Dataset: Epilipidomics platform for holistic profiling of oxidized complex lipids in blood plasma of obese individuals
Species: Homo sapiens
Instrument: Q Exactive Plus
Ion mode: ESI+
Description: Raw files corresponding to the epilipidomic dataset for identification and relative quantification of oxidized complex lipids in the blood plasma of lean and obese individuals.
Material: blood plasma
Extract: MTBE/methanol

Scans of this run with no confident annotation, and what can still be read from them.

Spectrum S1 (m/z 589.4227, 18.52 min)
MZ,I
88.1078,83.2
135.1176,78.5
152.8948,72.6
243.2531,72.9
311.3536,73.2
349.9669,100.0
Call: Best ion formula, uncertain: C32H62O7P+. This scan alone may not settle the call.

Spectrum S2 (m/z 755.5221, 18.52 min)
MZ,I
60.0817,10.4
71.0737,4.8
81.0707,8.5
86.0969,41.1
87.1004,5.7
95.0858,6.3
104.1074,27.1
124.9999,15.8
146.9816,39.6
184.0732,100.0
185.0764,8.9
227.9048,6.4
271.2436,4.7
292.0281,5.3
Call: Small ions: 104.1074 C5H14NO+, 95.0858 C7H11+, 86.0969 C5H12N+, 81.0707 C6H9+.

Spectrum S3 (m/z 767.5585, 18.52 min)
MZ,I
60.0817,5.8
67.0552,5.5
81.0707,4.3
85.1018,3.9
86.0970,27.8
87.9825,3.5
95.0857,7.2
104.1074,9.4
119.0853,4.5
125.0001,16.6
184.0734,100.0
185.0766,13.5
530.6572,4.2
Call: Small ions: 104.1074 C5H14NO+, 95.0857 C7H11+, 86.0970 C5H12N+.

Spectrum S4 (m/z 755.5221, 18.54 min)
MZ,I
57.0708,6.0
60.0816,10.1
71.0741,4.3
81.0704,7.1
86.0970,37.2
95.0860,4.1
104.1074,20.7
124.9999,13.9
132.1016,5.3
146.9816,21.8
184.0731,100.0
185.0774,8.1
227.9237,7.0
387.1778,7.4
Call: Small ions: 104.1074 C5H14NO+, 86.0970 C5H12N+, 81.0704 C6H9+.

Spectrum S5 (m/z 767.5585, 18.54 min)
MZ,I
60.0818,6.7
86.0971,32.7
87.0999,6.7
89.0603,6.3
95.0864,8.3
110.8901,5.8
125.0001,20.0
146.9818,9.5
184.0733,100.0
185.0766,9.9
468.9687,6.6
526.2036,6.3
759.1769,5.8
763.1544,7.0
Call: Small ions: 95.0864 C7H11+, 89.0603 C4H9O2+, 86.0971 C5H12N+.

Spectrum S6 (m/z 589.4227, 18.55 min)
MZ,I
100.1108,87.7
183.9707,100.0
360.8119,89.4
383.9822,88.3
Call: Best ion formula, uncertain: C32H62O7P+. This scan alone may not settle the call.

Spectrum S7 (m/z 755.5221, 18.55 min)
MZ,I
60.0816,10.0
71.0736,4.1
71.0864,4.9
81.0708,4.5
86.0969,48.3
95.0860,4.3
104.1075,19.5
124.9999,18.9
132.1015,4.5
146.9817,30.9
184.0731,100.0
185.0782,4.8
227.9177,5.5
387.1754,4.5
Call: Small ions: 104.1075 C5H14NO+, 86.0969 C5H12N+.

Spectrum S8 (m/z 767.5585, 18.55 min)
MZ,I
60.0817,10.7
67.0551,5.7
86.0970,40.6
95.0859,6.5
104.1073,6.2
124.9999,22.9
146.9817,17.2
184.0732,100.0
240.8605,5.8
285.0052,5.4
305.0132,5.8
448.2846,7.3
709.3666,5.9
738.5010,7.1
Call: Small ions: 104.1073 C5H14NO+, 95.0859 C7H11+, 86.0970 C5H12N+.

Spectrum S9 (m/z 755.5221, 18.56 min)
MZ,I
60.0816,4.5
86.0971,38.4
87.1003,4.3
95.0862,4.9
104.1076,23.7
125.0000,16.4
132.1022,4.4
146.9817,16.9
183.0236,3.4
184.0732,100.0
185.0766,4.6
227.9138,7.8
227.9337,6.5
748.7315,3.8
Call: Small ions: 104.1076 C5H14NO+, 86.0971 C5H12N+.

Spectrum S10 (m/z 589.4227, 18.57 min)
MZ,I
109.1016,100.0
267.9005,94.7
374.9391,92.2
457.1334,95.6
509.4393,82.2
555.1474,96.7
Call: Best ion formula, uncertain: C32H62O7P+. This scan alone may not settle the call.

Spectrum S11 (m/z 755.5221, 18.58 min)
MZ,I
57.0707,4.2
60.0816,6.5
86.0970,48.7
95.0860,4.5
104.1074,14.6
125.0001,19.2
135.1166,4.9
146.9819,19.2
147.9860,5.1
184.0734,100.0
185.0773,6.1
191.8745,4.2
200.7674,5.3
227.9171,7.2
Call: Small ions: 104.1074 C5H14NO+, 86.0970 C5H12N+.

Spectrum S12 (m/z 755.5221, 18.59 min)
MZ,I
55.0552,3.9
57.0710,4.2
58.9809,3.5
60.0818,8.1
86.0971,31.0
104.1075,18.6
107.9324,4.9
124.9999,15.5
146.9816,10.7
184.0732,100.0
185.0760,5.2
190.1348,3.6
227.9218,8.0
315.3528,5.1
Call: Small ions: 104.1075 C5H14NO+, 86.0971 C5H12N+.

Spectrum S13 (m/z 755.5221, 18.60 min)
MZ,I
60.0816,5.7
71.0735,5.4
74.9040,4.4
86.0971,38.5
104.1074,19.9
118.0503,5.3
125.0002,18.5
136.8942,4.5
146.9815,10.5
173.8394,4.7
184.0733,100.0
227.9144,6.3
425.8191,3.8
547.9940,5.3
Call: Small ions: 118.0503 C4H8NO3+, 104.1074 C5H14NO+, 86.0971 C5H12N+.

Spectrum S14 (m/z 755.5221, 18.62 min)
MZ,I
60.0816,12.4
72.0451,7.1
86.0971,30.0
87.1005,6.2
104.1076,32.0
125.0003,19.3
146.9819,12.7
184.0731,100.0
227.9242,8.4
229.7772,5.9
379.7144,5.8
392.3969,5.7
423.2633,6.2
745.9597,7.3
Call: Small ions: 104.1076 C5H14NO+, 86.0971 C5H12N+, 72.0451 C3H6NO+.

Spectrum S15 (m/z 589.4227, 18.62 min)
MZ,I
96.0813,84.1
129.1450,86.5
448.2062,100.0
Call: Best ion formula, uncertain: C32H62O7P+. This scan alone may not settle the call. Much of the strong signal is not assigned to this ion.

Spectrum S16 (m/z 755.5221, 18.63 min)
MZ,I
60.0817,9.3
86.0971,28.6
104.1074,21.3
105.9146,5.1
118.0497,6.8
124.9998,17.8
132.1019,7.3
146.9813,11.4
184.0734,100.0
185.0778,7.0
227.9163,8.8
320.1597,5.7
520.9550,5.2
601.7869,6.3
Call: Small ions: 104.1074 C5H14NO+, 86.0971 C5H12N+.

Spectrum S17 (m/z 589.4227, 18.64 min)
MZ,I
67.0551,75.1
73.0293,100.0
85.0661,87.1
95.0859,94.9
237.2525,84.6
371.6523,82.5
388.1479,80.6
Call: Tentatively the lipid PA 29:0 (C32H63O8P, [M+H-H2O]+). This scan alone may not settle the call. Estimated probability 0.65.
Peak assignments: 95.0859 C7H11+ | 85.0661 C5H9O+ | 73.0293 C3H5O2+ | 67.0551 C5H7+

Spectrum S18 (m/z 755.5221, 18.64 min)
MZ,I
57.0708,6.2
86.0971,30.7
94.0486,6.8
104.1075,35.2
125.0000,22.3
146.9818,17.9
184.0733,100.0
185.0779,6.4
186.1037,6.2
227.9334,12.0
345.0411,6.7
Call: Small ions: 104.1075 C5H14NO+, 86.0971 C5H12N+.

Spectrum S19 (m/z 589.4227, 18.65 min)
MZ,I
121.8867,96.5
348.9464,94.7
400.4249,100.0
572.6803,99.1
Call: Best ion formula, uncertain: C32H62O7P+. This scan alone may not settle the call.

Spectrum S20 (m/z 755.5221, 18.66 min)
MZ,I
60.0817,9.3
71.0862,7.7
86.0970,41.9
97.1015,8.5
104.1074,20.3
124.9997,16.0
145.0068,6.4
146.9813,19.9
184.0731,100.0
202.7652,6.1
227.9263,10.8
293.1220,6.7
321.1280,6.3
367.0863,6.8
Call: Small ions: 104.1074 C5H14NO+, 97.1015 C7H13+, 86.0970 C5H12N+, 71.0862 C5H11+.

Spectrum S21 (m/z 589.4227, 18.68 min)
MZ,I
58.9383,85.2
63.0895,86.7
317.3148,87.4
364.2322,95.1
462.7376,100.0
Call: Best ion formula, uncertain: C32H62O7P+. This scan alone may not settle the call. Much of the strong signal is not assigned to this ion.

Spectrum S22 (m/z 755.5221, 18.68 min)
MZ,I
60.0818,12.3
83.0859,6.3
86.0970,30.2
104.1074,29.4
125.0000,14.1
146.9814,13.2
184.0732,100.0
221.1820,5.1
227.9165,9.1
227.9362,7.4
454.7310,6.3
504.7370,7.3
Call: Small ions: 104.1074 C5H14NO+, 86.0970 C5H12N+, 83.0859 C6H11+.

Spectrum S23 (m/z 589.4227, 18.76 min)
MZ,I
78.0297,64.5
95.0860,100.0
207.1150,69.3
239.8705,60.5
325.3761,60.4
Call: Best ion formula, uncertain: C32H62O7P+. This scan alone may not settle the call.

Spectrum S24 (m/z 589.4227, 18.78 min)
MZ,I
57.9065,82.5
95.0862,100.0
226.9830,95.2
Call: Best ion formula, uncertain: C32H62O7P+. This scan alone may not settle the call.

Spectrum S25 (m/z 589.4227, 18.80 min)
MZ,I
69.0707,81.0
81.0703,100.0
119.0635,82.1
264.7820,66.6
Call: Best ion formula, uncertain: C32H62O7P+. This scan alone may not settle the call. Estimated probability 0.69.
Possible structures for C32H63O8P [M+H-H2O]+ (probability): CCCCCCCCCCCCCC(=O)OCC(COP(=O)(O)OC)OC(=O)CCCCCCCCCCCCC: 0.10 | something else: 0.90
Peak assignments: 81.0703 C6H9+ | 69.0707 C5H9+

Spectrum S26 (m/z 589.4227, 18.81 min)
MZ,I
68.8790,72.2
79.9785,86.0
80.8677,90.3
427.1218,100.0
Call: Best ion formula, uncertain: C32H62O7P+. This scan alone may not settle the call.

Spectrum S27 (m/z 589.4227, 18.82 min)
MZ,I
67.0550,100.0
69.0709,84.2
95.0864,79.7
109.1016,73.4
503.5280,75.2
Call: Tentatively the lipid PA 29:0 (C32H63O8P, [M+H-H2O]+). This scan alone may not settle the call. Estimated probability 0.65.
Peak assignments: 109.1016 C8H13+ | 95.0864 C7H11+ | 69.0709 C5H9+ | 67.0550 C5H7+

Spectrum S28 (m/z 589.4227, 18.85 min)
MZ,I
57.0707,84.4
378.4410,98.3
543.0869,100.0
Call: Best ion formula, uncertain: C32H62O7P+. This scan alone may not settle the call.

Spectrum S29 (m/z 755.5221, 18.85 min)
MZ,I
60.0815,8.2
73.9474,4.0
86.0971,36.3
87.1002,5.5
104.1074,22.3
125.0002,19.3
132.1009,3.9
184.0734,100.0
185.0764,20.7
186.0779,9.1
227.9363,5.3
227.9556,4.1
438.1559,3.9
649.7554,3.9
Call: Small ions: 104.1074 C5H14NO+, 86.0971 C5H12N+.
